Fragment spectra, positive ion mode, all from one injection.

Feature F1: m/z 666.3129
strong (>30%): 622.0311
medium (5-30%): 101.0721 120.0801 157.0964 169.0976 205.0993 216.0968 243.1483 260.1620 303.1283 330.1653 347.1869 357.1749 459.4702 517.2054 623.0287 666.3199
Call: The ion is C26H48N7O11S+. A better scan would help confirm this. Some main peaks are unassigned, so the spectrum may be mixed. Observed at 2.9 min.

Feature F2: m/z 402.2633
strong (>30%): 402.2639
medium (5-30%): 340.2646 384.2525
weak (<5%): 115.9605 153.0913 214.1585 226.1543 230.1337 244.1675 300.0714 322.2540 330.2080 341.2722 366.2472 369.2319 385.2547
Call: C24H36NO4+; most likely C24H35NO4 as [M+H]+. No structure assigned. Observed at 3.6 min.
Peaks:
- 153.0913 C9H13O2+
- 214.1585 C15H20N+
- 322.2540 C23H32N+
- 340.2646 C23H34NO+
- 341.2722 C23H35NO+•
- 384.2525 C24H34NO3+
- 402.2639 C24H36NO4+ (precursor)

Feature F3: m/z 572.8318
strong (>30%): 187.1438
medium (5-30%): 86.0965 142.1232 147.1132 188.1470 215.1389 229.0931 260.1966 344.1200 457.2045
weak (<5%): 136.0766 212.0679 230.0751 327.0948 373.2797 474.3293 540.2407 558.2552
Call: Fragments with one fitting formula: 147.1132 C6H15N2O2+, 86.0965 C5H12N+. Observed at 3.5 min.

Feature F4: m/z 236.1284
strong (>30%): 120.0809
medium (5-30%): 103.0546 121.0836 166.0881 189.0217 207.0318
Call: Tentative composition C13H18NO3+. The call may need more than this one scan. Observed at 4.0 min.
Candidates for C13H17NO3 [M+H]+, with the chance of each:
- 31% Phe-C4:0, CCCC(=O)NC(Cc1ccccc1)C(=O)O
- 3% 2-(2-methylpropanoylamino)-3-phenylpropanoic acid, CC(C)C(=O)NC(Cc1ccccc1)C(=O)O
- 66% something else
Peaks:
- 103.0546 C8H7+
- 120.0809 C8H10N+

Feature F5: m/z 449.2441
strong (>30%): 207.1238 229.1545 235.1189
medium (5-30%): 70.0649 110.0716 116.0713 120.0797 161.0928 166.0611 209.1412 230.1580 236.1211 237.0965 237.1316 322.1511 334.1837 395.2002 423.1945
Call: Likely magnesium adduct ion: MgC17H37N4O8+. Observed at 3.7 min.

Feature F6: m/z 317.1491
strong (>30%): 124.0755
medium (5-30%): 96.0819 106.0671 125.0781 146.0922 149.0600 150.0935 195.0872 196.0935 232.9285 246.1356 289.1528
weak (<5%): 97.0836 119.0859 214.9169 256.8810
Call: Fragments with one fitting formula: 146.0922 C5H12N3O2+, 124.0755 C7H10NO+. Formula candidates: C17H21N2O4+ 0.29. Observed at 3.6 min.

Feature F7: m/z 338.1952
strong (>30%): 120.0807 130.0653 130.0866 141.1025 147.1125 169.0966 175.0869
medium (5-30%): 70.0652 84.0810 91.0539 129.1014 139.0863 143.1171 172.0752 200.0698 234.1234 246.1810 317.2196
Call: Fragments with one fitting formula: 147.1125 C6H15N2O2+, 141.1025 C7H13N2O+, 139.0863 C7H11N2O+, 130.0866 C6H12NO2+, 130.0653 C9H8N+, 120.0807 C8H10N+, 91.0539 C7H7+, 84.0810 C5H10N+, 70.0652 C4H8N+. Often a marker: 130.0653 (indole methylene), 120.0807 (phenylalanine immonium), 91.0539 (benzyl or tropylium); isomers are possible. Observed at 2.9 min.

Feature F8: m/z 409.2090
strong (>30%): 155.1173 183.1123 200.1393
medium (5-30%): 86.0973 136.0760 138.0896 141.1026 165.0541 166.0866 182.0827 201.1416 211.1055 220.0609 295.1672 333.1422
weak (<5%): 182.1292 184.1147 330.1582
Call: Tentatively Asn-Leu-Tyr, CC(C)CC(NC(=O)C(N)CC(N)=O)C(=O)NC(Cc1ccc(O)cc1)C(=O)O or a related isomer (C19H28N4O6, [M+H]+). Likely class: Polypeptides. Observed at 2.8 min.
Candidates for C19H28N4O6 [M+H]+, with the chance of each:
- 42% Asn-Leu-Tyr, CC(C)CC(NC(=O)C(N)CC(N)=O)C(=O)NC(Cc1ccc(O)cc1)C(=O)O
- 10% Asn-Ile-Tyr, CCC(C)C(NC(=O)C(N)CC(N)=O)C(=O)NC(Cc1ccc(O)cc1)C(=O)O
- 48% something else
Peaks:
- 86.0973 C5H12N+
- 136.0760 C8H10NO+
- 141.1026 C7H13N2O+
- 155.1173 C8H15N2O+
- 165.0541 C9H9O3+
- 166.0866 C9H12NO2+
- 182.1292 C9H16N3O+
- 183.1123 C9H15N2O2+
- 200.1393 C9H18N3O2+
- 220.0609 C11H10NO4+

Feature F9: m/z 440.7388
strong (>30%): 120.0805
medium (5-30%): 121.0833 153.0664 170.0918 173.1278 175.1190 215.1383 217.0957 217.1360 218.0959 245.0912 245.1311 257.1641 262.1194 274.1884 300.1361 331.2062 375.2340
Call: Fragments with one fitting formula: 170.0918 C7H12N3O2+, 153.0664 C7H9N2O2+, 120.0805 C8H10N+. Often a marker: 120.0805 (phenylalanine immonium); isomers are possible. Observed at 3.5 min.

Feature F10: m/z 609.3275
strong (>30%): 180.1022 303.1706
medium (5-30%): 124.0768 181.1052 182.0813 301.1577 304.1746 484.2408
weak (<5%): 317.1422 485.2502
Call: C33H45N4O7+; most likely C33H44N4O7 as [M+H]+. No structure assigned. Likely class: Tetrapyrroles and derivatives. Observed at 4.6 min.
Candidates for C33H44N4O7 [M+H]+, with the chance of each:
- 30% CCC1=C(C)C(Cc2[nH]c(Cc3[nH]c(CC4NC(=O)C(C)=C4CCO)c(C)c3CCC(=O)O)c(CCC(=O)O)c2C)NC1=O
- 4% CC=C1C(=O)NC(Cc2[nH]c(Cc3[nH]c(=CC4NC(=O)C(C)C4CC)c(=CO)c3CCC(=O)O)c(CCC(=O)O)c2C)C1C
- 4% CCC1C(=O)NC(Cc2[nH]c(Cc3[nH]c(C=C4NC(=O)C(C)C4CC)c(C)c3CCC(=O)O)c(CCC(=O)O)c2C)C1=CO
- 62% something else
Peaks:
- 180.1022 C10H14NO2+
- 182.0813 C9H12NO3+
- 303.1706 C17H23N2O3+

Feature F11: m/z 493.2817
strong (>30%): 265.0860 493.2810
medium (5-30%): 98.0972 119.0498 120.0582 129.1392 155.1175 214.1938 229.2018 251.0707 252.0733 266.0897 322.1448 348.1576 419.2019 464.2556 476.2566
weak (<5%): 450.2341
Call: Tentatively O=C1C2c3cc(ccc3OC2c2ccc(O)cc2)C2CC(O)=NCCCN1CCCCNCCCN2 or a related isomer (C28H36N4O4, [M+H]+). Observed at 3.1 min.
Candidates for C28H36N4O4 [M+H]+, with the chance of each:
- 35% O=C1C2c3cc(ccc3OC2c2ccc(O)cc2)C2CC(O)=NCCCN1CCCCNCCCN2
- 12% O=C1CC2NCCCNCCCCN(CCCN1)C(=O)C=Cc1ccc(O)c(c1)Oc1ccc2cc1
- 11% O=C1CC2NCCCNCCCCN(CCCN1)C(=O)C1c3c(cccc32)OC1c1ccc(O)cc1
- 6% O=C1CC2NCCCCNCCCN(CCCN1)C(=O)C1c3cc2ccc3OC1c1ccc(O)cc1
- 36% something else
Peaks:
- 98.0972 C6H12N+
- 119.0498 C8H7O+
- 129.1392 C7H17N2+
- 155.1175 C8H15N2O+
- 229.2018 C11H25N4O+
- 251.0707 C16H11O3+
- 265.0860 C17H13O3+
- 322.1448 C20H20NO3+
- 464.2556 C27H34N3O4+
- 493.2810 C28H37N4O4+ (precursor)

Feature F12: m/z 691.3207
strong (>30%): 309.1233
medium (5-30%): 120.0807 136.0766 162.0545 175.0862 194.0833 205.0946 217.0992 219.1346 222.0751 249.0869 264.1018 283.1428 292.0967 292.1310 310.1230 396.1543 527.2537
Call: Tentative composition C33H47N4O12+. Observed at 3.3 min.
Peaks:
- 120.0807 C8H10N+
- 136.0766 C8H10NO+
- 162.0545 C9H8NO2+
- 175.0862 C10H11N2O+
- 219.1346 C9H19N2O4+
- 222.0751 C9H10N4O3+•
- 249.0869 C12H13N2O4+
- 264.1018 C17H14NO2+
- 292.0967 C18H14NO3+
- 309.1233 C18H17N2O3+
- 310.1230 C22H16NO+
- 396.1543 C21H22N3O5+
- 527.2537 C32H35N2O5+

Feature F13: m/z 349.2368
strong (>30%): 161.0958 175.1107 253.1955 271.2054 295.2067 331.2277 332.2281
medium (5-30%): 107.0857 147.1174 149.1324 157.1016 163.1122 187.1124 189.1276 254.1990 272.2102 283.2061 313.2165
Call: [M+H]+ of C21H32O4; best candidate, uncertain: Alfadolone, CC12CC(=O)C3C(CCC4CC(O)CCC43C)C1CCC2C(=O)CO. Likely class: Steroids and steroid derivatives. Observed at 4.4 min.
Candidates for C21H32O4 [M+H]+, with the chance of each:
- 52% Alfadolone, CC12CC(=O)C3C(CCC4CC(O)CCC43C)C1CCC2C(=O)CO
- 19% CC(=O)C1(O)CCC2C3CCC4CC(O)CCC4(C)C3C(=O)CC21C
- 5% CC12CCC3C(CCC4=CC(=O)CC(O)C43C)C1CCC2C(O)CO
- 3% CC(=O)C1CCC2C3CCC4CC(O)C(O)CC4(C)C3C(=O)CC12C
- 21% something else
Peaks:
- 107.0857 C8H11+
- 147.1174 C11H15+
- 149.1324 C11H17+
- 157.1016 C12H13+
- 161.0958 C11H13O+
- 163.1122 C11H15O+
- 187.1124 C13H15O+
- 189.1276 C13H17O+
- 253.1955 C19H25+
- 271.2054 C19H27O+
- 283.2061 C20H27O+
- 295.2067 C21H27O+
- 313.2165 C21H29O2+
- 331.2277 C21H31O3+

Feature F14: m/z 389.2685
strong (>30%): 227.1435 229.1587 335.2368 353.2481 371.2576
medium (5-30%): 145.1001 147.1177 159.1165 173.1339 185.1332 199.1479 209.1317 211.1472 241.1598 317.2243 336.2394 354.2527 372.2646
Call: [M+H-H2O]+ of C24H38O5; best candidate, uncertain: 7-Ketodeoxycholic acid, CC(CCC(=O)O)C1CCC2C3C(=O)CC4CC(O)CCC4(C)C3CC(O)C12C. Likely class: Steroids and steroid derivatives. Observed at 4.7 min.
Candidates, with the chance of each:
- 68% 7-Ketodeoxycholic acid, CC(CCC(=O)O)C1CCC2C3C(=O)CC4CC(O)CCC4(C)C3CC(O)C12C as [M+H-H2O]+
- 4% CC(CCC(=O)O)C1CCC2C3=CCC4CC(O)CCC4(C)C3=CC(O)C21C as [M+H]+
- 28% something else
Peaks:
- 147.1177 C11H15+
- 159.1165 C12H15+
- 185.1332 C14H17+
- 199.1479 C15H19+
- 209.1317 C16H17+
- 211.1472 C16H19+
- 227.1435 C16H19O+
- 229.1587 C16H21O+
- 335.2368 C24H31O+
- 353.2481 C24H33O2+
- 371.2576 C24H35O3+
- 372.2646 C24H36O3+•

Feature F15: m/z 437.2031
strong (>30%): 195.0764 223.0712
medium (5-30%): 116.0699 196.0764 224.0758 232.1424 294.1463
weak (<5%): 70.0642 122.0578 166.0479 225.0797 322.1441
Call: Tentative composition C20H29N4O7+. Observed at 2.8 min.
Peaks:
- 116.0699 C5H10NO2+
- 195.0764 C9H11N2O3+
- 196.0764 C13H10NO+
- 223.0712 C10H11N2O4+

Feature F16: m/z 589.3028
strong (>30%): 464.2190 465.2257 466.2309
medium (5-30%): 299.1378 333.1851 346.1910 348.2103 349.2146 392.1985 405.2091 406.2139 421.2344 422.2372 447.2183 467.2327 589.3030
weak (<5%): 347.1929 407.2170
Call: C33H41N4O6+; most likely C33H40N4O6 as [M+H]+. No structure assigned. Likely class: Tetrapyrroles and derivatives. Observed at 4.7 min.
Candidates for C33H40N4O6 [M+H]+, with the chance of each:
- 13% CC=C1C(=CC2=NC(=Cc3[nH]c(CC4NC(=O)C(CC)=C4C)c(C)c3CCC(=O)O)C(CCC(=O)O)=C2C)NC(=O)C1C (in silico)
- 87% something else
Peaks:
- 333.1851 C23H25O2+
- 346.1910 C22H24N3O+
- 421.2344 C22H33N2O6+
- 447.2183 C31H29NO2+•
- 464.2190 C26H30N3O5+
- 589.3030 C33H41N4O6+ (precursor)

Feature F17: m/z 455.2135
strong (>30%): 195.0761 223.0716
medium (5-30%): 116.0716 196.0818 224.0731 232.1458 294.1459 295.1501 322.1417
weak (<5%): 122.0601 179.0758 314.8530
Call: Formula candidates: C20H31N4O8+ 0.16. Observed at 2.3 min.

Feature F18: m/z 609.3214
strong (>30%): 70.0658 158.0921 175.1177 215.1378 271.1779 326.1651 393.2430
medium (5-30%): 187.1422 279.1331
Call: C26H46N6NaO9+; most likely C26H46N6O9 as [M+Na]+. No structure assigned. This ion alone may not settle the call. Observed at 3.3 min.
Peaks:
- 70.0658 C4H8N+
- 158.0921 C6H12N3O2+
- 271.1779 C15H24N2NaO+
- 326.1651 C22H20N3+
- 393.2430 C13H34N6NaO6+

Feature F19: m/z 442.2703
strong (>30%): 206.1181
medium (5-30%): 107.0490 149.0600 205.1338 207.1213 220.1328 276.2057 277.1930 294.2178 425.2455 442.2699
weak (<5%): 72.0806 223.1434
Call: C25H36N3O4+; most likely C25H35N3O4 as [M+H]+. No structure assigned. Likely class: Phenols. Observed at 3.2 min.
Candidates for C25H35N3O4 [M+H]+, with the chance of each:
- 11% NCCCCN(CCCNC(=O)CCc1ccc(O)cc1)C(=O)CCc1ccc(O)cc1 (in silico)
- 5% O=C(CCc1ccc(O)cc1)NCCCCNCCCNC(=O)CCc1ccc(O)cc1 (in silico)
- 84% something else
Peaks:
- 72.0806 C4H10N+
- 107.0490 C7H7O+
- 149.0600 C9H9O2+
- 205.1338 C12H17N2O+
- 206.1181 C12H16NO2+
- 220.1328 C13H18NO2+
- 294.2178 C16H28N3O2+
- 442.2699 C25H36N3O4+ (precursor)

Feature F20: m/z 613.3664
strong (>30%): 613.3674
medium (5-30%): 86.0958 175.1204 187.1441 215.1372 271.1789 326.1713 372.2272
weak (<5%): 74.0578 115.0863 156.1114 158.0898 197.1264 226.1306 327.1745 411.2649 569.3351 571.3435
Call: C27H49N8O8+; most likely C27H48N8O8 as [M+H]+. No structure assigned. Observed at 3.3 min.
Peaks:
- 86.0958 C5H12N+
- 115.0863 C5H11N2O+
- 187.1441 C9H19N2O2+
- 226.1306 C9H16N5O2+
- 271.1789 C15H21N5+•
- 372.2272 C21H30N3O3+
- 571.3435 C26H47N6O8+
- 613.3674 C27H49N8O8+ (precursor)

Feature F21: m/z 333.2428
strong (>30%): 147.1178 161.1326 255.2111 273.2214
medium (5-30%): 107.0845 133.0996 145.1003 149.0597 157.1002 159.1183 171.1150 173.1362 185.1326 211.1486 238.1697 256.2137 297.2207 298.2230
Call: Losses from the precursor: 2 H2O to 297.2207, C2H4O2 to 273.2214. Fragments with one fitting formula: 161.1326 C12H17+. Observed at 4.3 min.

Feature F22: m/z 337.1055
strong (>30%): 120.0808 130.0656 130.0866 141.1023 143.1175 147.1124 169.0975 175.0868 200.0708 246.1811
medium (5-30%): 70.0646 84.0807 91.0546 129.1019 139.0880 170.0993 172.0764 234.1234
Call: Fragments with one fitting formula: 169.0975 C8H13N2O2+, 147.1124 C6H15N2O2+, 143.1175 C7H15N2O+, 141.1023 C7H13N2O+, 130.0866 C6H12NO2+, 130.0656 C9H8N+, 129.1019 C6H13N2O+, 120.0808 C8H10N+, 91.0546 C7H7+, 84.0807 C5H10N+, 70.0646 C4H8N+. Often a marker: 130.0656 (indole methylene), 120.0808 (phenylalanine immonium), 91.0546 (benzyl or tropylium); isomers are possible. Observed at 2.9 min.

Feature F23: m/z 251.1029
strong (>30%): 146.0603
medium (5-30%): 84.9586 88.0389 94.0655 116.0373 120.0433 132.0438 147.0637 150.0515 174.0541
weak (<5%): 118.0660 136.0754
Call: [M+H]+ of C12H14N2O4, probably 2-acetamido-4-(2-aminophenyl)-4-oxobutanoic acid, CC(=O)NC(CC(=O)c1ccccc1N)C(=O)O. Likely class: Organooxygen compounds. Observed at 3.0 min.
Candidates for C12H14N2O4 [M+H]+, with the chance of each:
- 84% 2-acetamido-4-(2-aminophenyl)-4-oxobutanoic acid, CC(=O)NC(CC(=O)c1ccccc1N)C(=O)O
- 16% something else
Peaks:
- 88.0389 C3H6NO2+
- 94.0655 C6H8N+ from *c1ccccc1N
- 118.0660 C8H8N+
- 132.0438 C8H6NO+
- 136.0754 C8H10NO+ from *CC(=O)c1ccccc1N
- 146.0603 C9H8NO+
- 174.0541 C10H8NO2+

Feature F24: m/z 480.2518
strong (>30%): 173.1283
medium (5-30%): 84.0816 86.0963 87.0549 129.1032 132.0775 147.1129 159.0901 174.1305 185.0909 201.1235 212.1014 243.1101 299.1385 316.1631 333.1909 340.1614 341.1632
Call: Fragments with one fitting formula: 173.1283 C8H17N2O2+, 147.1129 C6H15N2O2+, 87.0549 C3H7N2O+, 86.0963 C5H12N+. Observed at 3.0 min.

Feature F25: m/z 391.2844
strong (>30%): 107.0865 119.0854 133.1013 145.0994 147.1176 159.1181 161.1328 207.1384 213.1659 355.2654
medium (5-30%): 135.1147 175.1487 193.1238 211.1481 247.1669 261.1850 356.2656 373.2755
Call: C24H39O4+; most likely C24H38O4 as [M+H]+. No structure assigned. Likely class: Steroids and steroid derivatives. Observed at 4.8 min.
Candidates, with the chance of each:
- 16% CC(CCC(=O)O)C1CCC2C3CC(=O)C4CC(O)CCC4(C)C3CCC12C as [M+H]+
- 6% 3beta,7beta-Dihydroxychol-5-en-24-oic Acid, CC(CCC(=O)O)C1CCC2C3C(O)C=C4CC(O)CCC4(C)C3CCC12C as [M+H]+
- 4% Muricholic acid, CC(CCC(=O)O)C1CCC2C3C(O)C(O)C4CC(O)CCC4(C)C3CCC12C as [M+H-H2O]+
- 4% 12alpha-hydroxy-3-oxo-5beta-cholan-24-oate, CC(CCC(=O)O)C1CCC2C3CCC4CC(=O)CCC4(C)C3CC(O)C12C as [M+H]+
- 70% something else
Peaks:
- 107.0865 C8H11+
- 119.0854 C9H11+
- 133.1013 C10H13+
- 147.1176 C11H15+
- 161.1328 C12H17+
- 175.1487 C13H19+
- 207.1384 C13H19O2+
- 211.1481 C16H19+
- 261.1850 C17H25O2+

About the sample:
Source: Acinonyx jubatus
Mass spectrometer: maXis
Run details: extract: 50% methanol; treatment: diet transition phase 1; material: feces; method: C18 UHPLC, maXis Q-TOF, positive mode
Project: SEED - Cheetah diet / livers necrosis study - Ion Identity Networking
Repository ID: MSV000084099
